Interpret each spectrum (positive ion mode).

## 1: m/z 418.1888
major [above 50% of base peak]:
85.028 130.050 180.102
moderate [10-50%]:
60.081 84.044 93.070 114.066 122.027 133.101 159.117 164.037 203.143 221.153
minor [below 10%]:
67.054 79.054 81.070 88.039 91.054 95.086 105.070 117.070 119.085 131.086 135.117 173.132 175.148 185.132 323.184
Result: Tentative formulas, best first: C19H32NO7S+ 0.81. If C19H32NO7S+: peaks explained: 323.184 C18H27O5+, 221.153 C14H21O2+, 203.143 C14H19O+, 185.132 C14H17+, 180.102 C10H14NO2+, 175.148 C13H19+, 173.132 C13H17+, 164.037 C5H10NO3S+, 159.117 C12H15+, 135.117 C10H15+, 133.101 C10H13+, 131.086 C10H11+, 119.085 C9H11+, 117.070 C9H9+, 105.070 C8H9+, 95.086 C7H11+, 93.070 C7H9+, 91.054 C7H7+, 85.028 C4H5O2+, 81.070 C6H9+, 79.054 C6H7+, 67.054 C5H7+. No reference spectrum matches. It comes off at 205 s.

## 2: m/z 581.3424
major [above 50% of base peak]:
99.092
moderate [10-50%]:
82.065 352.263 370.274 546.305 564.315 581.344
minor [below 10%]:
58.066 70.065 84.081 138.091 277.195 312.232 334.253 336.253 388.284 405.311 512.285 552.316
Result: Precursor loses NH3 to 564.315, H2O + NH3 to 546.305. Tentative formulas, best first: C30H49N2O9+ 0.86. If C30H49N2O9+: assigned ions: 564.315 C30H46NO9+, 552.316 C29H46NO9+, 546.305 C30H44NO8+, 512.285 C26H42NO9+, 405.311 C24H41N2O3+, 388.284 C24H38NO3+, 370.274 C24H36NO2+, 352.263 C24H34NO+, 336.253 C20H34NO3+, 312.232 C21H30NO+, 277.195 C21H25+, 138.091 C8H12NO+, 99.092 C5H11N2+, 84.081 C5H10N+, 82.065 C5H8N+, 70.065 C4H8N+, 58.066 C3H8N+. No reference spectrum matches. It comes off at 206 s.

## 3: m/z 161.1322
major [above 50% of base peak]:
161.132 [precursor]
moderate [10-50%]:
79.054 [C6H7+ (loss of C6H10)] 81.070 [C6H9+ (loss of C6H8)] 91.054 [C7H7+ (loss of C5H10)] 98.024 100.076 105.033 105.070 [C8H9+ (loss of C4H8)] 119.085 [C9H11+ (loss of C3H6)] 132.969 133.101 [C10H13+ (loss of C2H4)]
minor [below 10%]:
57.070 [C4H9+] 61.040 67.055 [C5H7+ (loss of C7H10)] 72.081 74.060 76.040 86.060 93.070 [C7H9+ (loss of C5H8)] 95.085 [C7H11+ (loss of C5H6)] 98.060 102.055 114.091 120.065 139.029 142.086 143.052 150.980
Result: Ion formula probably C12H17+. It comes off at 207 s.

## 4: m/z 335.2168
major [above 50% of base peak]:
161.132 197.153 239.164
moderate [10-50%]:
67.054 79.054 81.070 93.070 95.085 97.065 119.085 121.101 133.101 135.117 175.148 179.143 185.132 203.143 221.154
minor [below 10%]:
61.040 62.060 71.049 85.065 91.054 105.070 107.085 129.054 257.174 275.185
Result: Tentative formulas, best first: C15H31N2O6+ 0.59. The first would be C15H30N2O6 as [M+H]+. If C15H31N2O6+: assigned ions: 275.185 C14H27O5+, 257.174 C14H25O4+, 239.164 C14H23O3+, 221.154 C14H21O2+, 203.143 C14H19O+, 197.153 C12H21O2+, 185.132 C14H17+, 179.143 C12H19O+, 175.148 C13H19+, 161.132 C12H17+, 135.117 C10H15+, 133.101 C10H13+, 129.054 C6H9O3+, 121.101 C9H13+, 119.085 C9H11+, 107.085 C8H11+, 105.070 C8H9+, 97.065 C6H9O+, 95.085 C7H11+, 93.070 C7H9+, 91.054 C7H7+, 85.065 C5H9O+, 81.070 C6H9+, 79.054 C6H7+, 71.049 C4H7O+, 67.054 C5H7+, 62.060 C2H8NO+. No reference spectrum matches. It comes off at 208 s.

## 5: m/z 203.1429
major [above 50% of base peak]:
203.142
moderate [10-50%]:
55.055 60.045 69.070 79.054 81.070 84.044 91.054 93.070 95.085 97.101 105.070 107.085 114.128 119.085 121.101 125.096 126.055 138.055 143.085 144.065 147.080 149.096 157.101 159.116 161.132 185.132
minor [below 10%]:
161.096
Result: Precursor loses H2O to 185.132, C2H6O to 157.101, C4H8 to 147.080, C6H6 to 125.096. Low-mass fragments fit 161.132 C12H17+, 159.116 C12H15+, 157.101 C12H13+, 149.096 C10H13O+, 143.085 C11H11+, 125.096 C8H13O+, 121.101 C9H13+, 119.085 C9H11+, 107.085 C8H11+, 105.070 C8H9+, 97.101 C7H13+, 95.085 C7H11+, 93.070 C7H9+, 91.054 C7H7+, 81.070 C6H9+, 79.054 C6H7+, 69.070 C5H9+, 55.055 C4H7+. No confident formula. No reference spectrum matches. It comes off at 208 s.

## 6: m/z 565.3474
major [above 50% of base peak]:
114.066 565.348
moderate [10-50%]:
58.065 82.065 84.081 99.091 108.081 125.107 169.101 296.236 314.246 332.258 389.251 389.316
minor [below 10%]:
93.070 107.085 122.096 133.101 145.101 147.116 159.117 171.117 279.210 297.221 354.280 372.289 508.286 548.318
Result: Precursor loses C6H8O6 to 389.316. Low-mass fragments fit 171.117 C13H15+, 169.101 C13H13+, 159.117 C12H15+, 147.116 C11H15+, 145.101 C11H13+, 133.101 C10H13+, 125.107 C7H13N2+, 122.096 C8H12N+, 114.066 C4H8N3O+, 108.081 C7H10N+, 107.085 C8H11+, 99.091 C5H11N2+, 93.070 C7H9+, 84.081 C5H10N+, 82.065 C5H8N+, 58.065 C3H8N+. No confident formula. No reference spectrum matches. It comes off at 209 s.

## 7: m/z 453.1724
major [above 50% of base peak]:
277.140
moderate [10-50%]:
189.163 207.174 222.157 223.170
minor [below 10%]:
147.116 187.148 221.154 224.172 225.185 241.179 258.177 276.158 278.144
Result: Precursor loses C6H8O6 to 277.140. Low-mass fragments fit 147.116 C11H15+. No confident formula. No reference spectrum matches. It comes off at 209 s.

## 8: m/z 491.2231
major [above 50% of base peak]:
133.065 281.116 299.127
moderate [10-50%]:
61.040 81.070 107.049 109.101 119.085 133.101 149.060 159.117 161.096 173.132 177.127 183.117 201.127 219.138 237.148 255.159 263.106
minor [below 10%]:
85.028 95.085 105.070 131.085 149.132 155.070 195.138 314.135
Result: Tentative formulas, best first: C21H35N2O11+ 0.71. If C21H35N2O11+: fragment formulas: 299.127 C18H19O4+, 281.116 C18H17O3+, 263.106 C18H15O2+, 255.159 C14H23O4+, 237.148 C14H21O3+, 219.138 C14H19O2+, 201.127 C14H17O+, 195.138 C12H19O2+, 183.117 C14H15+, 177.127 C12H17O+, 173.132 C13H17+, 161.096 C11H13O+, 159.117 C12H15+, 155.070 C8H11O3+, 149.132 C11H17+, 149.060 C9H9O2+, 133.101 C10H13+, 133.065 C9H9O+, 131.085 C10H11+, 119.085 C9H11+, 109.101 C8H13+, 107.049 C7H7O+, 105.070 C8H9+, 95.085 C7H11+, 85.028 C4H5O2+, 81.070 C6H9+. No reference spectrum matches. It comes off at 209 s.

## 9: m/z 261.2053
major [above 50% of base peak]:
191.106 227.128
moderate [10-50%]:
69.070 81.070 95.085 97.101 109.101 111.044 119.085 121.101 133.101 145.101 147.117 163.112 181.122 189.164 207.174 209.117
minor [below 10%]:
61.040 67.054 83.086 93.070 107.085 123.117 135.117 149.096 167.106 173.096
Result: Precursor loses 3 H2O to 207.174. Low-mass fragments fit 97.101 C7H13+, 83.086 C6H11+, 69.070 C5H9+. No confident formula. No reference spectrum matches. It comes off at 210 s.

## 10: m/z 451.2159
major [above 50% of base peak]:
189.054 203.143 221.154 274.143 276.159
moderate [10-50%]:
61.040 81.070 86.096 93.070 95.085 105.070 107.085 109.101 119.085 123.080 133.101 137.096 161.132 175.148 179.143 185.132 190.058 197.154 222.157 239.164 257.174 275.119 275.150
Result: Low-mass fragments fit 161.132 C12H17+, 137.096 C9H13O+, 133.101 C10H13+, 123.080 C8H11O+, 119.085 C9H11+, 109.101 C8H13+, 107.085 C8H11+, 105.070 C8H9+, 95.085 C7H11+, 93.070 C7H9+, 86.096 C5H12N+, 81.070 C6H9+. No confident formula. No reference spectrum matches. It comes off at 211 s.

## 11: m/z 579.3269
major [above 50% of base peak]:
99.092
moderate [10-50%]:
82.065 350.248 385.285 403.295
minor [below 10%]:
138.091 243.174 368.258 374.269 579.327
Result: Precursor loses C6H8O6 to 403.295. Tentative formulas, best first: C30H47N2O9+ 0.77. If C30H47N2O9+: peaks explained: 403.295 C24H39N2O3+, 385.285 C24H37N2O2+, 374.269 C23H36NO3+, 368.258 C24H34NO2+, 350.248 C24H32NO+, 243.174 C17H23O+, 138.091 C8H12NO+, 99.092 C5H11N2+, 82.065 C5H8N+. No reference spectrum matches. It comes off at 212 s.

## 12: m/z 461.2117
major [above 50% of base peak]:
130.050 [C5H8NO3+] 285.180 [C14H25N2O4+]
moderate [10-50%]:
69.070 [C5H9+] 81.070 [C6H9+] 84.044 [C4H6NO+] 93.070 [C7H9+] 95.085 [C7H11+] 101.071 [C4H9N2O+] 107.086 [C8H11+] 109.101 [C8H13+] 114.066 121.064 [C8H9O+] 129.065 [C5H9N2O2+] 139.075 [C8H11O2+] 139.112 [C9H15O+] 147.076 [C5H11N2O3+] 153.091 [C9H13O2+] 156.138 [C9H18NO+] 203.143 [C14H19O+] 213.164 [C16H21+] 231.174 [C16H23O+] 233.153 [C15H21O2+] 249.185 [C16H25O2+] 268.154 [C14H22NO4+]
minor [below 10%]:
85.028 [C4H5O2+] 133.101 [C10H13+] 135.080 [C9H11O+] 179.106 [C11H15O2+]
Result: Ion formula probably C20H33N2O10+. Likely class: Carboxylic acids and derivatives. It comes off at 215 s.
Structure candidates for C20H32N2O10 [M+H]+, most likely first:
  O=C(O)CCC(NC(=O)CCCCCCCCC(=O)NC(CCC(=O)O)C(=O)O)C(=O)O: 0.08
  NC(=O)CCC(NC(=O)CCCCC=C1CC1OC1OC(CO)C(O)C(O)C1O)C(=O)O (in silico): 0.03
  not listed: 0.89

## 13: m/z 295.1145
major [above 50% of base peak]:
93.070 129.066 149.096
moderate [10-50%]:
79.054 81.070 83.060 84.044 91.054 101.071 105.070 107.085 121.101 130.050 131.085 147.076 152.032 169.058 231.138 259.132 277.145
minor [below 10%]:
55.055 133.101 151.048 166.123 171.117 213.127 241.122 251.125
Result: Ion formula probably C13H20NaO6+. This ion alone may not settle the call. It comes off at 217 s.

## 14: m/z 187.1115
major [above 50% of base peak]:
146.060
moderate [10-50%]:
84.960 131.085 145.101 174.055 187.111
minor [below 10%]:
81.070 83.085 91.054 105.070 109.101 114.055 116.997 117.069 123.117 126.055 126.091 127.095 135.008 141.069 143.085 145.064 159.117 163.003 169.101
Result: Composition C13H15O+; not identified further. This ion alone may not settle the call. Some main peaks are unassigned, so the spectrum may be mixed. It comes off at 224 s.

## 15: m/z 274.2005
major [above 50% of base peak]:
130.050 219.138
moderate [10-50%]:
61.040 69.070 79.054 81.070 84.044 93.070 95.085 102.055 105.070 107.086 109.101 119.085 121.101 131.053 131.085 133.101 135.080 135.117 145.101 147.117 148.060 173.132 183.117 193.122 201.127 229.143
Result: Precursor loses C2H7N to 229.143. Low-mass fragments fit 130.050 C5H8NO3+, 109.101 C8H13+, 102.055 C4H8NO2+, 95.085 C7H11+, 84.044 C4H6NO+, 81.070 C6H9+, 69.070 C5H9+. No confident formula. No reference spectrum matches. It comes off at 225 s.

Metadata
Source: Homo sapiens
Mass spectrometer: Q Exactive
Sample metadata: clinical group: type 1 diabetes, overweight; method: C18 RP-UHPLC, positive mode, Q Exactive; material: urine
Project: IIN - Seed Urine Data
Accession: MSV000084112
